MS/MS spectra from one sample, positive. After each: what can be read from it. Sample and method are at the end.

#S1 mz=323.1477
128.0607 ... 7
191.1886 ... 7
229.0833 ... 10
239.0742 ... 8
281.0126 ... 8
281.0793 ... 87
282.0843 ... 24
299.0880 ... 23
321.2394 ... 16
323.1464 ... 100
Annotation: Ion formula probably C15H24NaO6+. The call may need more than this one scan. Much of the strong signal is not assigned to this ion. RT = 8.4 min

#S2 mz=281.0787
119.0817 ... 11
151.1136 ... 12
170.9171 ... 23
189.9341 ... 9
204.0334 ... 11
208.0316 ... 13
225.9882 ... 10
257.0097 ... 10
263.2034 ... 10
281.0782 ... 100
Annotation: Ion formula probably C15H14NaO4+. This scan alone may not settle the call. RT = 8.1 min

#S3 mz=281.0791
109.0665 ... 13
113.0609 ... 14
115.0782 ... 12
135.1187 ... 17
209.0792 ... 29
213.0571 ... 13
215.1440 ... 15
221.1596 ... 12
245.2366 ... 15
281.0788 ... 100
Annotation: Ion formula probably C15H14NaO4+. This scan alone may not settle the call. RT = 8.2 min

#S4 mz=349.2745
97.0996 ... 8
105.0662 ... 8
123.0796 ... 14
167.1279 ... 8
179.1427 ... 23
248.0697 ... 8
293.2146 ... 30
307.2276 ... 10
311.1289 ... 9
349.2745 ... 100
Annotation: The ion is C22H37O3+. This scan alone may not settle the call. RT = 8.3 min

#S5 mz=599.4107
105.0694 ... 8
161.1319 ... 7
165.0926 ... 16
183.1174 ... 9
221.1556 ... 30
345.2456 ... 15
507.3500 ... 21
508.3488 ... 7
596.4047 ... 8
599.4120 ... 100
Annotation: Ion formula probably C40H55O4+. This scan alone may not settle the call. RT = 7.8 min

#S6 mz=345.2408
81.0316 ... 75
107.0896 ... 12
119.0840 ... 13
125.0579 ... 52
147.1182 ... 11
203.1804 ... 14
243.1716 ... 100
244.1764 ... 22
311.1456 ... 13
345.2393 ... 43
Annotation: Ion formula probably C20H34NaO3+. This scan alone may not settle the call. RT = 7.9 min.
Peaks: 81.0316 C3H6NaO+ | 125.0579 C5H10NaO2+ | 203.1804 C15H23+ (C5H11NaO3 lost) | 243.1716 C15H24NaO+ (C5H10O2 lost) | 345.2393 C20H34NaO3+ precursor

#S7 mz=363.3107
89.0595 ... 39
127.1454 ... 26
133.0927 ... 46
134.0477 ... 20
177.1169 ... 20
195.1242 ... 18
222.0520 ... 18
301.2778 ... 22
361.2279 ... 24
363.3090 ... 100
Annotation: The ion is C20H43O5+. This scan alone may not settle the call. Much of the strong signal is not assigned to this ion. RT = 8.4 min

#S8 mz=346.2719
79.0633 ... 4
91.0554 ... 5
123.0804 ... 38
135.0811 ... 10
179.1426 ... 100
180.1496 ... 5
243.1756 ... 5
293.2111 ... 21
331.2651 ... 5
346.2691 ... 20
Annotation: Ion formula probably C20H37NNaO2+. Another ion of the same compound would help confirm this. RT = 8.2 min.
Peaks: 123.0804 C8H11O+ | 135.0811 C9H11O+ | 179.1426 C12H19O+ (C8H18NNaO lost) | 346.2691 C20H37NNaO2+ precursor

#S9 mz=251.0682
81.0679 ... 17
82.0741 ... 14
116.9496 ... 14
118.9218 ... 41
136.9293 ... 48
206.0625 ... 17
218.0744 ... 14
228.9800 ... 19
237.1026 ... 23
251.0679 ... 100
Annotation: Ion formula probably C14H12NaO3+. Much of the strong signal is not assigned to this ion. RT = 8.4 min

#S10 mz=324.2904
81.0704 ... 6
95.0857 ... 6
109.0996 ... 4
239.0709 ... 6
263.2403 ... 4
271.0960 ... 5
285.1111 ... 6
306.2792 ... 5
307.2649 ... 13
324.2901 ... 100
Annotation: C20H38NO2+; most likely C20H37NO2 as [M+H]+. No structure assigned. RT = 8.2 min

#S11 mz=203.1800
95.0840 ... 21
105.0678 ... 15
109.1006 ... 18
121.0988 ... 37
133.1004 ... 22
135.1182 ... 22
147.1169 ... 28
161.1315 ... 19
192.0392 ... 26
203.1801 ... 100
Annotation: The ion is C15H23+. Much of the strong signal is not assigned to this ion. RT = 7.9 min

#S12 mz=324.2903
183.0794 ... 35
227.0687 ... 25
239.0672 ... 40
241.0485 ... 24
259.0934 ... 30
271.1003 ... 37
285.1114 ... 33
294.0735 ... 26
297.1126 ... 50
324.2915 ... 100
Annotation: The ion is C20H38NO2+. Much of the strong signal is not assigned to this ion. RT = 8.2 min

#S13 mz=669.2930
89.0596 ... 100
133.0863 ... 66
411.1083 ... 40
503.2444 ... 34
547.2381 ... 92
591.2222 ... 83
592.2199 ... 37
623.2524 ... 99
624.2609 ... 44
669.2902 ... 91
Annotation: By mass alone: 133.0863 C6H13O3+, 89.0596 C4H9O2+. Possible markers: 133.0863 (polyethylene glycol unit), 89.0596 (polyethylene glycol unit). RT = 8.3 min

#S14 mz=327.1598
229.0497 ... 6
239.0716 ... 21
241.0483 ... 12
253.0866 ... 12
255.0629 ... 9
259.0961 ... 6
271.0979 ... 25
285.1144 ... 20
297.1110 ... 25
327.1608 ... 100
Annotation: The ion is C20H23O4+. This scan alone may not settle the call. RT = 8.2 min

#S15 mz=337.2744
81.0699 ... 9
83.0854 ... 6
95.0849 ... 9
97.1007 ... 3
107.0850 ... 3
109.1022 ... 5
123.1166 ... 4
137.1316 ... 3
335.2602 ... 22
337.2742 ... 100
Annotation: The ion is C21H37O3+. RT = 8.1 min.
Ranked candidates for C21H36O3 [M+H]+: oxiran-2-ylmethyl (9Z,12Z)-octadeca-9,12-dienoate, CCCCCC=CCC=CCCCCCCCC(=O)OCC1CO1 9% | other 91%
Peaks: 81.0699 C6H9+ | 83.0854 C6H11+ | 95.0849 C7H11+ | 97.1007 C7H13+ | 107.0850 C8H11+ | 123.1166 C9H15+ | 137.1316 C10H17+ | 337.2742 C21H37O3+ precursor

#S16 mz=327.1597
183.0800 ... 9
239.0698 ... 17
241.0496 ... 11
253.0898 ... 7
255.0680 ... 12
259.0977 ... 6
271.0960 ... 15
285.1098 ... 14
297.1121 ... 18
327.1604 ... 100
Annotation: C20H23O4+; most likely C20H22O4 as [M+H]+. No structure assigned. RT = 8.2 min

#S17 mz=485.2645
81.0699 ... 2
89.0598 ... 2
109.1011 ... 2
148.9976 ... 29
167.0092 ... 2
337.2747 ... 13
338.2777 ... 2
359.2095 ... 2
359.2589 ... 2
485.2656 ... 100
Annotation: [M+Na]+ of C23H43O7P; a weak lead is CCCCCC=CCC=CCCCCCCCC(=O)OCC(O)COP(=O)(O)OCC or something close to it. RT = 8.1 min.
Ranked candidates for C23H43O7P [M+Na]+: CCCCCC=CCC=CCCCCCCCC(=O)OCC(O)COP(=O)(O)OCC 23% | CCCCCC=CCC=CCCCCCCCC(=O)OCC(O)COP(=O)(OC)OC (in silico) 9% | other 68%
Peaks: 81.0699 C6H9+ | 89.0598 C4H9O2+ | 109.1011 C8H13+ | 148.9976 C2H7NaO4P+ | 337.2747 C21H37O3+ (C2H6NaO4P lost) | 485.2656 C23H43NaO7P+ precursor

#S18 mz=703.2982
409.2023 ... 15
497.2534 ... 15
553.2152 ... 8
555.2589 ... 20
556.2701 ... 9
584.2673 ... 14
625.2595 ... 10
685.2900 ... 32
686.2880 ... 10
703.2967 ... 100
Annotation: Ion formula probably C37H43N4O10+. Class: Tetrapyrroles and derivatives. RT = 7.9 min.
Ranked candidates for C37H42N4O10 [M+H]+: CCC1c2cc3[nH]c(c(C(=O)C(=O)OC)c4nc(cc5[nH]c(cc(n2)C1C)c(C(C)=O)c5C)C(C)(O)C4(O)CCC(=O)OC)c(C(=O)OC)c3C 20% | CCC1(O)c2cc3[nH]c(c(C(=O)C(=O)OC)c4nc(cc5[nH]c(cc(n2)C1(C)O)c(C(C)=O)c5C)C(C)C4CCC(=O)OC)c(C(=O)OC)c3C 18% | other 62%
Peaks: 556.2701 C34H38NO6+ (C3H5N3O4 lost) | 703.2967 C37H43N4O10+ precursor

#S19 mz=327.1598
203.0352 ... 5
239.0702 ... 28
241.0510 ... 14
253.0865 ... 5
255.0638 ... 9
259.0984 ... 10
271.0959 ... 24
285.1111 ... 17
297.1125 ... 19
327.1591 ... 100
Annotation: Ion formula probably C20H23O4+. This scan alone may not settle the call. RT = 8.1 min.
Ranked candidates for C20H22O4 [M+H]+: Dentatin, C=CC(C)(C)c1c2c(c(OC)c3ccc(=O)oc13)C=CC(C)(C)O2 20% | other 80%
Peaks: 239.0702 C15H11O3+ (C5H12O lost) | 253.0865 C16H13O3+ (C4H10O lost) | 271.0959 C16H15O4+ (C4H8 lost) | 285.1111 C17H17O4+ (C3H6 lost) | 297.1125 C18H17O4+ (C2H6 lost)

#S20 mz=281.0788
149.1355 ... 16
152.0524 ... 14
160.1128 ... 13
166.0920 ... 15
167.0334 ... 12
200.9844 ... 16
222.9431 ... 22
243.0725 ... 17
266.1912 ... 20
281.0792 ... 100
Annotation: Ion formula probably C15H14NaO4+. This scan alone may not settle the call. Much of the strong signal is not assigned to this ion. RT = 8.2 min

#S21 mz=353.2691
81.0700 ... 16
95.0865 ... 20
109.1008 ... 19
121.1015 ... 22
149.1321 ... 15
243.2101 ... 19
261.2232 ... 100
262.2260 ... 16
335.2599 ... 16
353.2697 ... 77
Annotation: The ion is C21H37O4+. This scan alone may not settle the call. RT = 8.1 min

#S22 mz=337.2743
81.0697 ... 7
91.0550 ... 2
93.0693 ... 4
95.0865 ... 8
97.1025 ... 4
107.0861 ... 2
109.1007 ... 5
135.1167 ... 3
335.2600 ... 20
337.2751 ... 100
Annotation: The ion is C21H37O3+. RT = 8.1 min.
Ranked candidates for C21H36O3 [M+H]+: oxiran-2-ylmethyl (9Z,12Z)-octadeca-9,12-dienoate, CCCCCC=CCC=CCCCCCCCC(=O)OCC1CO1 9% | other 91%
Peaks: 81.0697 C6H9+ | 91.0550 C7H7+ | 93.0693 C7H9+ | 95.0865 C7H11+ | 107.0861 C8H11+ | 109.1007 C8H13+ | 135.1167 C10H15+ | 337.2751 C21H37O3+ precursor

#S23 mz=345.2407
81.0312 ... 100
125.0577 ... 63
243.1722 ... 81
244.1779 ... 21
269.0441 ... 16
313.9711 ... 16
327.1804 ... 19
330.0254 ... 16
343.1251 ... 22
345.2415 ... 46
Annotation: Ion formula probably C20H34NaO3+. RT = 7.9 min

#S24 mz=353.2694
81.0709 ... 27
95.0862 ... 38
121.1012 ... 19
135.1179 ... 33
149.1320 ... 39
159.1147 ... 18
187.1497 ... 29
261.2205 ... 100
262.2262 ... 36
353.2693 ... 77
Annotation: Tentatively the lipid MG 18:3 (C21H36O4, [M+H]+). RT = 8.1 min

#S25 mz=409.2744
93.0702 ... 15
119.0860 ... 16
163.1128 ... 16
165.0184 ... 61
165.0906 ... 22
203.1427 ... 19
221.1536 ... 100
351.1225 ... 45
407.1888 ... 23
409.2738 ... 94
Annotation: The ion is C27H37O3+. This scan alone may not settle the call. RT = 8.2 min

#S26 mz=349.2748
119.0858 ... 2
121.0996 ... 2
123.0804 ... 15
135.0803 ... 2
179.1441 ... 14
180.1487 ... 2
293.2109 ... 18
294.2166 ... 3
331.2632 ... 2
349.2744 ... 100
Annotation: The ion is C22H37O3+. This scan alone may not settle the call. RT = 8.2 min.
Ranked candidates for C22H36O3 [M+H]+: CCCC=Cc1oc(CCCCCCCCCCC(=O)O)c(C)c1C 15% | 12,15-Epoxy-13,14-dimethyleicosa-10,12,14-trienoic acid, CCCCCc1oc(C=CCCCCCCCCC(=O)O)c(C)c1C 12% | other 73%
Peaks: 119.0858 C9H11+ | 123.0804 C8H11O+ | 135.0803 C9H11O+ | 293.2109 C18H29O3+ (C4H8 lost) | 331.2632 C22H35O2+ (H2O lost) | 349.2744 C22H37O3+ precursor

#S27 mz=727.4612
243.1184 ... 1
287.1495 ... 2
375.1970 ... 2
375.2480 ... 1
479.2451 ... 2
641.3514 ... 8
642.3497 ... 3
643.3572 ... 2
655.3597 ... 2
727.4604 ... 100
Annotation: Ion formula probably C37H68NaO12+. RT = 8.0 min.
Ranked candidates for C37H68O12 [M+Na]+: CCCCCCCCCc1ccc(OCCOCCOCCOCCOCCOCCOCCOCCOCCOCCOCCO)cc1 20% | other 80%
Peaks: 287.1495 C14H23O6+ | 479.2451 C20H40NaO11+ | 641.3514 C31H54NaO12+ (C6H14 lost) | 727.4604 C37H68NaO12+ precursor

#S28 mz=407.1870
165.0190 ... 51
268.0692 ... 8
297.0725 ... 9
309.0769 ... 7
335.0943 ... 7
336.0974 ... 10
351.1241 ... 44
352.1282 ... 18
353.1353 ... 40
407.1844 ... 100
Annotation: Ion formula probably C25H27O5+. This scan alone may not settle the call. RT = 7.9 min.
Peaks: 165.0190 C8H5O4+ | 309.0769 C18H13O5+ (C7H14 lost) | 351.1241 C21H19O5+ (C4H8 lost) | 407.1844 C25H27O5+ precursor

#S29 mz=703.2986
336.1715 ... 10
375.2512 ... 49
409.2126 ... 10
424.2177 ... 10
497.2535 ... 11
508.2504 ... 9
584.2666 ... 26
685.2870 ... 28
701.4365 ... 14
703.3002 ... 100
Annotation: Formula candidates: C37H43N4O10+ (74% of fragment height). Losses from the precursor: H2O to 685.2870. RT = 7.9 min

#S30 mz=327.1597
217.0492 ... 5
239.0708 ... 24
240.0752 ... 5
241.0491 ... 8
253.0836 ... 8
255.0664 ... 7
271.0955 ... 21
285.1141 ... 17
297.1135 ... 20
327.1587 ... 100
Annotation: C20H23O4+; most likely C20H22O4 as [M+H]+. No structure assigned. RT = 8.1 min

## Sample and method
Organism or sample type: Citrus sinensis
Mass spectrometer: maXis 4G
Preparation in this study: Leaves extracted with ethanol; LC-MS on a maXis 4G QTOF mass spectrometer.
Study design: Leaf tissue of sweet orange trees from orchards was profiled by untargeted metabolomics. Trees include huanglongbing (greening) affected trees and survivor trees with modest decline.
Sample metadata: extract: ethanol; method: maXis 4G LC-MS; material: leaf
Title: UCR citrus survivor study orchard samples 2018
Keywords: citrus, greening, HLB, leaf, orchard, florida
